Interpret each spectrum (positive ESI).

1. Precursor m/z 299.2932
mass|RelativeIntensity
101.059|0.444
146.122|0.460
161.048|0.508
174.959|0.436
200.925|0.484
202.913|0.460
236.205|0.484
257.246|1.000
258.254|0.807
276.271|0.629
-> Ion formula probably C19H39O2+. Much of the strong signal is not assigned to this ion. RT = 169 s

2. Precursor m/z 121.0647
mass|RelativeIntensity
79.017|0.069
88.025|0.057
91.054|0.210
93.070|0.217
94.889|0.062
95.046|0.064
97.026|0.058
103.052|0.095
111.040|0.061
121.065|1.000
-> The ion is C8H9O+. RT = 171 s

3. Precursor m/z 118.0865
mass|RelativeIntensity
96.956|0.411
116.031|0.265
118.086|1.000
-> Ion formula probably C5H12NO2+. This scan alone may not settle the call. RT = 171 s

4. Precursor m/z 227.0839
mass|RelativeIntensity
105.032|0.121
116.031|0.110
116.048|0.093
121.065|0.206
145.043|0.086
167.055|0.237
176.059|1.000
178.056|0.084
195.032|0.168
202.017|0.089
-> Candidate ion formulas, none certain: C11H16O3P+ 0.13. RT = 172 s

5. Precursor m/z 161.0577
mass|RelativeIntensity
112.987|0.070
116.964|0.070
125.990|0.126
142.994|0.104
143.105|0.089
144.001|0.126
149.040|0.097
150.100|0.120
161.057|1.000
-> The ion is C8H10NaO2+. Another ion of the same compound would help confirm this. RT = 173 s

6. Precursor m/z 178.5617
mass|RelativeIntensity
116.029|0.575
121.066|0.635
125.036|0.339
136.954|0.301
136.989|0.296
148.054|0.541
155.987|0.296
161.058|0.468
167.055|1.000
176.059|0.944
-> No annotation. RT = 175 s

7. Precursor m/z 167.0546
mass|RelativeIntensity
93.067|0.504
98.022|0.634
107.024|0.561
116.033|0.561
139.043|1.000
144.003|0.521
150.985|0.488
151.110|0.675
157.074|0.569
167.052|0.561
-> By mass alone: 116.033 C4H6NO3+. RT = 176 s

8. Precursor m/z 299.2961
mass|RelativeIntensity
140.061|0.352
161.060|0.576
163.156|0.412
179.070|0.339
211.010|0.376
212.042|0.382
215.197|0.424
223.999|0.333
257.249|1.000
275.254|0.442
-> Ion formula probably C19H39O2+. Much of the strong signal is not assigned to this ion. RT = 178 s

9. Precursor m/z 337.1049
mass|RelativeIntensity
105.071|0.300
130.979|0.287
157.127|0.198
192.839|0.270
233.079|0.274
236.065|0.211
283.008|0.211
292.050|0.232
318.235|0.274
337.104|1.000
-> By mass alone: 105.071 C8H9+. RT = 180 s

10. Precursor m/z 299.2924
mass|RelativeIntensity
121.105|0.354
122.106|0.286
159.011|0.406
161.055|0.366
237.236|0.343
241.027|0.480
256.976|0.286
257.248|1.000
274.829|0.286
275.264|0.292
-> Ion formula probably C19H39O2+. This scan alone may not settle the call. Much of the strong signal is not assigned to this ion. RT = 185 s

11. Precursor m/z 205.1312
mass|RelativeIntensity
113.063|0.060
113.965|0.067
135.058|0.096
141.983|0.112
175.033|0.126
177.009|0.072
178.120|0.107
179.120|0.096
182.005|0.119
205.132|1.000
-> Ion formula probably C10H18N2NaO+. This scan alone may not settle the call. RT = 201 s

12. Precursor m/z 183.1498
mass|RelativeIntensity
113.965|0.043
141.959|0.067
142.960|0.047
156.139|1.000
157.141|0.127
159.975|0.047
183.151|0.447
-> C10H19N2O+; most likely C10H18N2O as [M+H]+. No structure assigned. RT = 202 s.
Annotated peaks: 156.139 C9H18NO+ (HCN lost) | 183.151 C10H19N2O+ (precursor)

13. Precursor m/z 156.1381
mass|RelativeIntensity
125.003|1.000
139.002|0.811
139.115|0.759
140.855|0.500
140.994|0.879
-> Ion formula probably C9H18NO+. Much of the strong signal is not assigned to this ion. RT = 203 s

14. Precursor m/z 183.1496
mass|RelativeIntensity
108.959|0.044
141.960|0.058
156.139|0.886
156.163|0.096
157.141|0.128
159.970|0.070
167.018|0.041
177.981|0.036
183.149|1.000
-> C10H19N2O+; most likely C10H18N2O as [M+H]+. No structure assigned. This scan alone may not settle the call. RT = 204 s.
Annotated peaks: 156.139 C9H18NO+ (HCN lost) | 183.149 C10H19N2O+ (precursor)

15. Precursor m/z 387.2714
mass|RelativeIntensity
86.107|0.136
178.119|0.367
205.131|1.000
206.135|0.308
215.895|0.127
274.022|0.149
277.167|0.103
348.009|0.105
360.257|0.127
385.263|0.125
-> The ion is C20H36N4NaO2+. This scan alone may not settle the call. RT = 204 s.
Annotated peaks: 205.131 C10H18N2NaO+

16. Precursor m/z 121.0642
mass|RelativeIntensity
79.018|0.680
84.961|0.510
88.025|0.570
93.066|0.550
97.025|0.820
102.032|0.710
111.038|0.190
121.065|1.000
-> Ion formula probably C8H9O+. Another ion of the same compound would help confirm this. Much of the strong signal is not assigned to this ion. RT = 214 s

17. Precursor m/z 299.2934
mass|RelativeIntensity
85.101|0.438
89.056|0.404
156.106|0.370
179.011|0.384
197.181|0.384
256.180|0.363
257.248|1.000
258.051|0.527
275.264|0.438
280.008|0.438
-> Ion formula probably C19H39O2+. Much of the strong signal is not assigned to this ion. RT = 215 s

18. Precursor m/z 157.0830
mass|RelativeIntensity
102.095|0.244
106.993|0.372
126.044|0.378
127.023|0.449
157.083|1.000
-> Ion formula probably C6H14NaO3+. Another ion of the same compound would help confirm this. Much of the strong signal is not assigned to this ion. RT = 217 s

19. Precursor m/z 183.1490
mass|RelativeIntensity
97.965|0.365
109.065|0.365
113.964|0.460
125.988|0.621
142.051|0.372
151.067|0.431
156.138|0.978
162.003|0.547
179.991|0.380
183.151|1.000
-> Ion formula probably C10H19N2O+. This spectrum alone may not be enough to confirm it. Much of the strong signal is not assigned to this ion. RT = 219 s

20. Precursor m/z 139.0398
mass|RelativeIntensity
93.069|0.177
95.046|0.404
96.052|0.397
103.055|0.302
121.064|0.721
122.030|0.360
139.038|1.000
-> The ion is C7H7O3+. This scan alone may not settle the call. Much of the strong signal is not assigned to this ion. RT = 229 s

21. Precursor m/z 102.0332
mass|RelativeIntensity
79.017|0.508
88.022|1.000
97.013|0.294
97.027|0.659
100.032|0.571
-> Ion formula probably C7H4N+. Another ion of the same compound would help confirm this. Much of the strong signal is not assigned to this ion. RT = 230 s

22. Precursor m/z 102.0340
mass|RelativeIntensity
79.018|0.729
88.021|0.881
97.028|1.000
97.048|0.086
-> Ion formula probably C7H4N+. Another ion of the same compound would help confirm this. Much of the strong signal is not assigned to this ion. RT = 235 s

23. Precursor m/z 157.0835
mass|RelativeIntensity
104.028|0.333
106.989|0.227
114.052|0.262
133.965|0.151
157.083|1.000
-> Ion formula probably C6H14NaO3+. Another ion of the same compound would help confirm this. RT = 236 s

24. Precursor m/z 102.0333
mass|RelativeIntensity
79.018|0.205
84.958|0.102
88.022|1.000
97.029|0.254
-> Ion formula probably C7H4N+. Another ion of the same compound would help confirm this. Much of the strong signal is not assigned to this ion. RT = 239 s

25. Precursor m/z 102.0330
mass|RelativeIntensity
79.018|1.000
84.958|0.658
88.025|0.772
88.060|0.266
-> Ion formula probably C7H4N+. Another ion of the same compound would help confirm this. Much of the strong signal is not assigned to this ion. RT = 240 s

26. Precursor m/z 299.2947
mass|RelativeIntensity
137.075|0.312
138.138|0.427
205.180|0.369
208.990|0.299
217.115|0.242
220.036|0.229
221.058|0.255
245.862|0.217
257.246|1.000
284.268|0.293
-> [M+H]+ of C19H38O2; a weak lead is Isopropyl palmitate, CCCCCCCCCCCCCCCC(=O)OC(C)C or something close to it. Much of the strong signal is not assigned to this ion. RT = 255 s

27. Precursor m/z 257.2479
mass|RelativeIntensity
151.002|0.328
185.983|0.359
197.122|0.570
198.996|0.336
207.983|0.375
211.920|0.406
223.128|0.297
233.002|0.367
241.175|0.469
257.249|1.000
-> Ion formula probably C16H33O2+. This scan alone may not settle the call. Much of the strong signal is not assigned to this ion. RT = 260 s

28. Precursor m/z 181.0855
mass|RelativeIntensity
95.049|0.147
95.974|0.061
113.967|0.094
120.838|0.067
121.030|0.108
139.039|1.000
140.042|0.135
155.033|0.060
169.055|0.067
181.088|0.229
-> [M+H]+ of C10H12O3; best candidate, uncertain: Propylparaben, CCCOC(=O)c1ccc(O)cc1. Class: Benzene and substituted derivatives. This scan alone may not settle the call. RT = 260 s.
Candidates for C10H12O3 [M+H]+, with the chance of each: Propylparaben, CCCOC(=O)c1ccc(O)cc1, p=0.52 | Isopropylparaben, CC(C)OC(=O)c1ccc(O)cc1, p=0.21 | other, p=0.27
Annotated peaks: 95.049 C6H7O+ (C4H6O2 lost) | 139.039 C7H7O3+ (C3H6 lost) | 181.088 C10H13O3+ (precursor)

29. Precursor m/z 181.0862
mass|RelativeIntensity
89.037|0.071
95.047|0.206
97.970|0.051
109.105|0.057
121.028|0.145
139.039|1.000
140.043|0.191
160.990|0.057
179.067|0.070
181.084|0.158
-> [M+H]+ of C10H12O3; best candidate, uncertain: Propylparaben, CCCOC(=O)c1ccc(O)cc1. This scan alone may not settle the call. RT = 263 s.
Candidates for C10H12O3 [M+H]+, with the chance of each: Propylparaben, CCCOC(=O)c1ccc(O)cc1, p=0.52 | Isopropylparaben, CC(C)OC(=O)c1ccc(O)cc1, p=0.21 | other, p=0.27
Annotated peaks: 121.028 C7H5O2+ (C3H8O lost) | 139.039 C7H7O3+ (C3H6 lost) | 181.084 C10H13O3+ (precursor)

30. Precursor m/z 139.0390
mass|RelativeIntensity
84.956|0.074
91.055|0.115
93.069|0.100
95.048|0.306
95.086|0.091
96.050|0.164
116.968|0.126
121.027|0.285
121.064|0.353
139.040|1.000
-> The ion is C7H7O3+. May be an in-source fragment. RT = 263 s

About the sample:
Species named by the depositors: Homo sapiens
Acquired on: maXis
Study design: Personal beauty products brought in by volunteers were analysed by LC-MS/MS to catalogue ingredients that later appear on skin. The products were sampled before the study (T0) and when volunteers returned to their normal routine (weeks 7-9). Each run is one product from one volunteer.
Method: UPLC-Q-TOF maXis positive mode
Material: personal beauty product
Title: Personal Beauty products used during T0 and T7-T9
